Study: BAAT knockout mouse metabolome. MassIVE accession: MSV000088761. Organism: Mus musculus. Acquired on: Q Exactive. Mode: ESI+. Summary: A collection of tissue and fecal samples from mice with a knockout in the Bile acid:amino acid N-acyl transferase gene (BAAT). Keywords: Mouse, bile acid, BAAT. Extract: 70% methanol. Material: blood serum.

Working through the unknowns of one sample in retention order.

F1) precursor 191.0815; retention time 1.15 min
strong (>30%): 162.0549 [C9H8NO2+ (CH3N lost)]
medium (5-30%): 174.0549 [C10H8NO2+ (NH3 lost)] 167.9718 146.0596 [C9H8NO+ (CH3NO lost)] 191.0815 [C10H11N2O2+ (precursor)] 149.9611 90.9476 173.0709 [C10H9N2O+ (H2O lost)] 134.0600 [C8H8NO+ (C2H3NO lost)] 72.9372 86.0600 [C4H8NO+]
weak (<5%): 172.9769 156.0659 108.9336 187.9598 101.9209 53.0583
Best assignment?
Likely formula C10H10N2O2 ([M+H]+, ion C10H11N2O2+).

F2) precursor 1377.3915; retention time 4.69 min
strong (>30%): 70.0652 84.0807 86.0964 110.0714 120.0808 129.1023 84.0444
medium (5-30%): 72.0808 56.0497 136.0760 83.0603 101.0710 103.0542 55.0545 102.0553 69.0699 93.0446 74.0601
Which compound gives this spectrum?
Low-mass fragments fit 136.0760 C8H10NO+, 129.1023 C6H13N2O+, 110.0714 C5H8N3+, 103.0542 C8H7+, 102.0553 C4H8NO2+, 101.0710 C4H9N2O+, 93.0446 C5H5N2+, 86.0964 C5H12N+, 84.0807 C5H10N+, 84.0444 C4H6NO+, 83.0603 C4H7N2+, 74.0601 C3H8NO+, 72.0808 C4H10N+, 70.0652 C4H8N+, 69.0699 C5H9+, 56.0497 C3H6N+, 55.0545 C4H7+.

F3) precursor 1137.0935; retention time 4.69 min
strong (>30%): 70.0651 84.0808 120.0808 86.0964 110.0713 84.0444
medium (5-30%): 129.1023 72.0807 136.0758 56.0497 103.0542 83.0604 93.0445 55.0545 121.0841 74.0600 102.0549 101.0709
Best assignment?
Low-mass fragments fit 136.0758 C8H10NO+, 129.1023 C6H13N2O+, 110.0713 C5H8N3+, 103.0542 C8H7+, 102.0549 C4H8NO2+, 101.0709 C4H9N2O+, 93.0445 C5H5N2+, 86.0964 C5H12N+, 84.0808 C5H10N+, 84.0444 C4H6NO+, 83.0604 C4H7N2+, 74.0600 C3H8NO+, 72.0807 C4H10N+, 70.0651 C4H8N+, 56.0497 C3H6N+, 55.0545 C4H7+.

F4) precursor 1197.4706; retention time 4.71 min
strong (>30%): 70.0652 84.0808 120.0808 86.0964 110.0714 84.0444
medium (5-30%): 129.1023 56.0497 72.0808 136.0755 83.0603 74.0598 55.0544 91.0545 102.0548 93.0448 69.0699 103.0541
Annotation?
Low-mass fragments fit 136.0755 C8H10NO+, 129.1023 C6H13N2O+, 110.0714 C5H8N3+, 103.0541 C8H7+, 102.0548 C4H8NO2+, 93.0448 C5H5N2+, 91.0545 C7H7+, 86.0964 C5H12N+, 84.0808 C5H10N+, 84.0444 C4H6NO+, 83.0603 C4H7N2+, 74.0598 C3H8NO+, 72.0808 C4H10N+, 70.0652 C4H8N+, 69.0699 C5H9+, 56.0497 C3H6N+, 55.0544 C4H7+.

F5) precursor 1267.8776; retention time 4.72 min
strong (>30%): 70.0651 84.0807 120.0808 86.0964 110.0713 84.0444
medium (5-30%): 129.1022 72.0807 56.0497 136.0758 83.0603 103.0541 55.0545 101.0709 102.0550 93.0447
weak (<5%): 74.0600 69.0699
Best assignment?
Low-mass fragments fit 136.0758 C8H10NO+, 129.1022 C6H13N2O+, 110.0713 C5H8N3+, 103.0541 C8H7+, 102.0550 C4H8NO2+, 101.0709 C4H9N2O+, 93.0447 C5H5N2+, 86.0964 C5H12N+, 84.0807 C5H10N+, 84.0444 C4H6NO+, 83.0603 C4H7N2+, 72.0807 C4H10N+, 70.0651 C4H8N+, 56.0497 C3H6N+, 55.0545 C4H7+.

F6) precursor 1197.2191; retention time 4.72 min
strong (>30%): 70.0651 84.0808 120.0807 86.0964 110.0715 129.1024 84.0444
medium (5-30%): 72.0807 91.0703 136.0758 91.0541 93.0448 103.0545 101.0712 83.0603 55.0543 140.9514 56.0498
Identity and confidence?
Low-mass fragments fit 136.0758 C8H10NO+, 129.1024 C6H13N2O+, 110.0715 C5H8N3+, 103.0545 C8H7+, 101.0712 C4H9N2O+, 93.0448 C5H5N2+, 91.0541 C7H7+, 86.0964 C5H12N+, 84.0808 C5H10N+, 84.0444 C4H6NO+, 83.0603 C4H7N2+, 72.0807 C4H10N+, 70.0651 C4H8N+, 56.0498 C3H6N+, 55.0543 C4H7+.

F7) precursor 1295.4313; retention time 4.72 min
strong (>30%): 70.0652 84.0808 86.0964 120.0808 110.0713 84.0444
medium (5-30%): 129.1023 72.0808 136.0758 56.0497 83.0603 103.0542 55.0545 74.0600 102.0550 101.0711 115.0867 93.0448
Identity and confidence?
Low-mass fragments fit 136.0758 C8H10NO+, 129.1023 C6H13N2O+, 115.0867 C5H11N2O+, 110.0713 C5H8N3+, 103.0542 C8H7+, 102.0550 C4H8NO2+, 101.0711 C4H9N2O+, 93.0448 C5H5N2+, 86.0964 C5H12N+, 84.0808 C5H10N+, 84.0444 C4H6NO+, 83.0603 C4H7N2+, 74.0600 C3H8NO+, 72.0808 C4H10N+, 70.0652 C4H8N+, 56.0497 C3H6N+, 55.0545 C4H7+.

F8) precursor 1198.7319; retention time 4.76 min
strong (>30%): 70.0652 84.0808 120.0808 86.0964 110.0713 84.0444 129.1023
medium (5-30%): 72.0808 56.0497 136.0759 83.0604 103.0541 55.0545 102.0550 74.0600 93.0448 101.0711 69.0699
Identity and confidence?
Low-mass fragments fit 136.0759 C8H10NO+, 129.1023 C6H13N2O+, 110.0713 C5H8N3+, 103.0541 C8H7+, 102.0550 C4H8NO2+, 101.0711 C4H9N2O+, 93.0448 C5H5N2+, 86.0964 C5H12N+, 84.0808 C5H10N+, 84.0444 C4H6NO+, 83.0604 C4H7N2+, 74.0600 C3H8NO+, 72.0808 C4H10N+, 70.0652 C4H8N+, 69.0699 C5H9+, 56.0497 C3H6N+, 55.0545 C4H7+.

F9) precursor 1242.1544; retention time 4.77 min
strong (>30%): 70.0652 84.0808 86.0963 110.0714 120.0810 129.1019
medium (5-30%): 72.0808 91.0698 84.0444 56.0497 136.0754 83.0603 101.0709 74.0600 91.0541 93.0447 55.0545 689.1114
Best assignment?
Low-mass fragments fit 136.0754 C8H10NO+, 129.1019 C6H13N2O+, 110.0714 C5H8N3+, 101.0709 C4H9N2O+, 93.0447 C5H5N2+, 91.0541 C7H7+, 86.0963 C5H12N+, 84.0808 C5H10N+, 84.0444 C4H6NO+, 83.0603 C4H7N2+, 74.0600 C3H8NO+, 72.0808 C4H10N+, 70.0652 C4H8N+, 56.0497 C3H6N+, 55.0545 C4H7+.

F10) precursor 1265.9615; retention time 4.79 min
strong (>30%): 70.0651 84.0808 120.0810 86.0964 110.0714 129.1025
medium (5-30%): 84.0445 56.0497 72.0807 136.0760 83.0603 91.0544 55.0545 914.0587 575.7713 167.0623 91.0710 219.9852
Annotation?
Low-mass fragments fit 136.0760 C8H10NO+, 129.1025 C6H13N2O+, 110.0714 C5H8N3+, 91.0544 C7H7+, 86.0964 C5H12N+, 84.0808 C5H10N+, 84.0445 C4H6NO+, 83.0603 C4H7N2+, 72.0807 C4H10N+, 70.0651 C4H8N+, 56.0497 C3H6N+, 55.0545 C4H7+.

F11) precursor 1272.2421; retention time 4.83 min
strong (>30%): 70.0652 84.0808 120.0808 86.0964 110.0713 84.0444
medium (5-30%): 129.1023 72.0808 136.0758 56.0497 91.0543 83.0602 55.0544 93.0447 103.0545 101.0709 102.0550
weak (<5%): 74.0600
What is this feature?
Low-mass fragments fit 136.0758 C8H10NO+, 129.1023 C6H13N2O+, 110.0713 C5H8N3+, 103.0545 C8H7+, 102.0550 C4H8NO2+, 101.0709 C4H9N2O+, 93.0447 C5H5N2+, 91.0543 C7H7+, 86.0964 C5H12N+, 84.0808 C5H10N+, 84.0444 C4H6NO+, 83.0602 C4H7N2+, 72.0808 C4H10N+, 70.0652 C4H8N+, 56.0497 C3H6N+, 55.0544 C4H7+.

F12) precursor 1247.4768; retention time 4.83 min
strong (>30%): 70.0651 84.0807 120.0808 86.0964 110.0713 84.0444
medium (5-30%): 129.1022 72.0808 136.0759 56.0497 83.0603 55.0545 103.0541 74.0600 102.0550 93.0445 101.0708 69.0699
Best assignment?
Low-mass fragments fit 136.0759 C8H10NO+, 129.1022 C6H13N2O+, 110.0713 C5H8N3+, 103.0541 C8H7+, 102.0550 C4H8NO2+, 101.0708 C4H9N2O+, 93.0445 C5H5N2+, 86.0964 C5H12N+, 84.0807 C5H10N+, 84.0444 C4H6NO+, 83.0603 C4H7N2+, 74.0600 C3H8NO+, 72.0808 C4H10N+, 70.0651 C4H8N+, 69.0699 C5H9+, 56.0497 C3H6N+, 55.0545 C4H7+.

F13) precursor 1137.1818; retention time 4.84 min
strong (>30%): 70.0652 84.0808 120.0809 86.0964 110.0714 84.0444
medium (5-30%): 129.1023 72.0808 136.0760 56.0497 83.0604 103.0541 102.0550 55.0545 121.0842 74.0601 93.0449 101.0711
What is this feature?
Low-mass fragments fit 136.0760 C8H10NO+, 129.1023 C6H13N2O+, 110.0714 C5H8N3+, 103.0541 C8H7+, 102.0550 C4H8NO2+, 101.0711 C4H9N2O+, 93.0449 C5H5N2+, 86.0964 C5H12N+, 84.0808 C5H10N+, 84.0444 C4H6NO+, 83.0604 C4H7N2+, 74.0601 C3H8NO+, 72.0808 C4H10N+, 70.0652 C4H8N+, 56.0497 C3H6N+, 55.0545 C4H7+.

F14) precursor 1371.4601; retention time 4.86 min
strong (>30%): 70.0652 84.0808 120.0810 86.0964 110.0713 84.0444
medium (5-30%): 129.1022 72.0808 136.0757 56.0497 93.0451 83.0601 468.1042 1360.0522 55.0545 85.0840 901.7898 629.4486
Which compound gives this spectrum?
Low-mass fragments fit 136.0757 C8H10NO+, 129.1022 C6H13N2O+, 110.0713 C5H8N3+, 93.0451 C5H5N2+, 86.0964 C5H12N+, 84.0808 C5H10N+, 84.0444 C4H6NO+, 83.0601 C4H7N2+, 72.0808 C4H10N+, 70.0652 C4H8N+, 56.0497 C3H6N+, 55.0545 C4H7+.

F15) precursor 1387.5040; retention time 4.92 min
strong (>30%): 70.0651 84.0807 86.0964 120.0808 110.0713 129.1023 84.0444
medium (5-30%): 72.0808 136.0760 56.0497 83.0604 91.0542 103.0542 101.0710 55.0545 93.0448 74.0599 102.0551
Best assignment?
Low-mass fragments fit 136.0760 C8H10NO+, 129.1023 C6H13N2O+, 110.0713 C5H8N3+, 103.0542 C8H7+, 102.0551 C4H8NO2+, 101.0710 C4H9N2O+, 93.0448 C5H5N2+, 91.0542 C7H7+, 86.0964 C5H12N+, 84.0807 C5H10N+, 84.0444 C4H6NO+, 83.0604 C4H7N2+, 74.0599 C3H8NO+, 72.0808 C4H10N+, 70.0651 C4H8N+, 56.0497 C3H6N+, 55.0545 C4H7+.

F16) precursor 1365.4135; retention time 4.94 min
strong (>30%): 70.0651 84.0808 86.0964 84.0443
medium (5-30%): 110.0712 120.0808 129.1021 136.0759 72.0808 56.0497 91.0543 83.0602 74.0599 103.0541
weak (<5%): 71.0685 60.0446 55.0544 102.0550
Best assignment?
Low-mass fragments fit 136.0759 C8H10NO+, 129.1021 C6H13N2O+, 110.0712 C5H8N3+, 103.0541 C8H7+, 91.0543 C7H7+, 86.0964 C5H12N+, 84.0808 C5H10N+, 84.0443 C4H6NO+, 83.0602 C4H7N2+, 74.0599 C3H8NO+, 72.0808 C4H10N+, 70.0651 C4H8N+, 56.0497 C3H6N+.

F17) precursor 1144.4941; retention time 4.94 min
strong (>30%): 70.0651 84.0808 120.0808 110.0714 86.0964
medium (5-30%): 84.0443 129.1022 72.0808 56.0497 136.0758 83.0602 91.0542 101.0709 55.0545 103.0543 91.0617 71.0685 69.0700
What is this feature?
Low-mass fragments fit 136.0758 C8H10NO+, 129.1022 C6H13N2O+, 110.0714 C5H8N3+, 103.0543 C8H7+, 101.0709 C4H9N2O+, 91.0542 C7H7+, 86.0964 C5H12N+, 84.0808 C5H10N+, 84.0443 C4H6NO+, 83.0602 C4H7N2+, 72.0808 C4H10N+, 70.0651 C4H8N+, 69.0700 C5H9+, 56.0497 C3H6N+, 55.0545 C4H7+.

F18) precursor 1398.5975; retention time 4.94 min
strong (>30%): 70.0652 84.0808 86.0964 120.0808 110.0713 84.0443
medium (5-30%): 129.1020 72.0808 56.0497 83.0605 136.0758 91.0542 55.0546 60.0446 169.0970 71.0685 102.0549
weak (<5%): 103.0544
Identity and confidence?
Low-mass fragments fit 169.0970 C8H13N2O2+, 136.0758 C8H10NO+, 129.1020 C6H13N2O+, 110.0713 C5H8N3+, 102.0549 C4H8NO2+, 91.0542 C7H7+, 86.0964 C5H12N+, 84.0808 C5H10N+, 84.0443 C4H6NO+, 83.0605 C4H7N2+, 72.0808 C4H10N+, 70.0652 C4H8N+, 60.0446 C2H6NO+, 56.0497 C3H6N+, 55.0546 C4H7+.

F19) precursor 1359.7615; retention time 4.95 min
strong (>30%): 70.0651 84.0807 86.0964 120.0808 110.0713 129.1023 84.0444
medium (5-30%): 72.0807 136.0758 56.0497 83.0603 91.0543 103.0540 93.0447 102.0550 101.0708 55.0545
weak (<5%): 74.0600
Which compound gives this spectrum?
Low-mass fragments fit 136.0758 C8H10NO+, 129.1023 C6H13N2O+, 110.0713 C5H8N3+, 103.0540 C8H7+, 102.0550 C4H8NO2+, 101.0708 C4H9N2O+, 93.0447 C5H5N2+, 91.0543 C7H7+, 86.0964 C5H12N+, 84.0807 C5H10N+, 84.0444 C4H6NO+, 83.0603 C4H7N2+, 72.0807 C4H10N+, 70.0651 C4H8N+, 56.0497 C3H6N+, 55.0545 C4H7+.

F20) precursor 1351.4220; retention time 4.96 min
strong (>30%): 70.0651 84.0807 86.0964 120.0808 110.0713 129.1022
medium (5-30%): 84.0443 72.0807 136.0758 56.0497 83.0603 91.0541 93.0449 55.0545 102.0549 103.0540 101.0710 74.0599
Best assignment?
Low-mass fragments fit 136.0758 C8H10NO+, 129.1022 C6H13N2O+, 110.0713 C5H8N3+, 103.0540 C8H7+, 102.0549 C4H8NO2+, 101.0710 C4H9N2O+, 93.0449 C5H5N2+, 91.0541 C7H7+, 86.0964 C5H12N+, 84.0807 C5H10N+, 84.0443 C4H6NO+, 83.0603 C4H7N2+, 74.0599 C3H8NO+, 72.0807 C4H10N+, 70.0651 C4H8N+, 56.0497 C3H6N+, 55.0545 C4H7+.

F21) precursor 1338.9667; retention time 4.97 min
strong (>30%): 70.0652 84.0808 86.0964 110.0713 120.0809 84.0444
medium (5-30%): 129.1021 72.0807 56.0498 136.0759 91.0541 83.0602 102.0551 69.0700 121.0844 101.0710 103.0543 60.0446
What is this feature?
Low-mass fragments fit 136.0759 C8H10NO+, 129.1021 C6H13N2O+, 110.0713 C5H8N3+, 103.0543 C8H7+, 102.0551 C4H8NO2+, 101.0710 C4H9N2O+, 91.0541 C7H7+, 86.0964 C5H12N+, 84.0808 C5H10N+, 84.0444 C4H6NO+, 83.0602 C4H7N2+, 72.0807 C4H10N+, 70.0652 C4H8N+, 69.0700 C5H9+, 60.0446 C2H6NO+, 56.0498 C3H6N+.

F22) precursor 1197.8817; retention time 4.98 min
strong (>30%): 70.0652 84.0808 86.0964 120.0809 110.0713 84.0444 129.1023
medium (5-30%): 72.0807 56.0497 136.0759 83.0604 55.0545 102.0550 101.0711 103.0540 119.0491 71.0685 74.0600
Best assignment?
Low-mass fragments fit 136.0759 C8H10NO+, 129.1023 C6H13N2O+, 110.0713 C5H8N3+, 103.0540 C8H7+, 102.0550 C4H8NO2+, 101.0711 C4H9N2O+, 86.0964 C5H12N+, 84.0808 C5H10N+, 84.0444 C4H6NO+, 83.0604 C4H7N2+, 74.0600 C3H8NO+, 72.0807 C4H10N+, 70.0652 C4H8N+, 56.0497 C3H6N+, 55.0545 C4H7+.

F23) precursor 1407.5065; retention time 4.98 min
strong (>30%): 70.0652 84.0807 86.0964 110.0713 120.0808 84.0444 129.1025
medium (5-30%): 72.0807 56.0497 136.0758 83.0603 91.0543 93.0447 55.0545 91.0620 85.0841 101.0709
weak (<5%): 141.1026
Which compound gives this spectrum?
Low-mass fragments fit 136.0758 C8H10NO+, 129.1025 C6H13N2O+, 110.0713 C5H8N3+, 101.0709 C4H9N2O+, 93.0447 C5H5N2+, 91.0543 C7H7+, 86.0964 C5H12N+, 84.0807 C5H10N+, 84.0444 C4H6NO+, 83.0603 C4H7N2+, 72.0807 C4H10N+, 70.0652 C4H8N+, 56.0497 C3H6N+, 55.0545 C4H7+.

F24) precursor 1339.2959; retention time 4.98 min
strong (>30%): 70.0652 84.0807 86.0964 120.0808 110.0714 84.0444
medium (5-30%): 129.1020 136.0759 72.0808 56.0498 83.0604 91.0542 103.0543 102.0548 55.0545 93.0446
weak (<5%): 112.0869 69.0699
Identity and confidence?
Low-mass fragments fit 136.0759 C8H10NO+, 129.1020 C6H13N2O+, 110.0714 C5H8N3+, 103.0543 C8H7+, 102.0548 C4H8NO2+, 93.0446 C5H5N2+, 91.0542 C7H7+, 86.0964 C5H12N+, 84.0807 C5H10N+, 84.0444 C4H6NO+, 83.0604 C4H7N2+, 72.0808 C4H10N+, 70.0652 C4H8N+, 56.0498 C3H6N+, 55.0545 C4H7+.

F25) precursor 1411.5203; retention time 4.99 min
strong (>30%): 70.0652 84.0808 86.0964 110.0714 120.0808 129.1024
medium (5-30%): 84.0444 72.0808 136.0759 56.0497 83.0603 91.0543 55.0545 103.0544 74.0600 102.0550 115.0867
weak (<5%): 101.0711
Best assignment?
Low-mass fragments fit 136.0759 C8H10NO+, 129.1024 C6H13N2O+, 115.0867 C5H11N2O+, 110.0714 C5H8N3+, 103.0544 C8H7+, 102.0550 C4H8NO2+, 91.0543 C7H7+, 86.0964 C5H12N+, 84.0808 C5H10N+, 84.0444 C4H6NO+, 83.0603 C4H7N2+, 74.0600 C3H8NO+, 72.0808 C4H10N+, 70.0652 C4H8N+, 56.0497 C3H6N+, 55.0545 C4H7+.
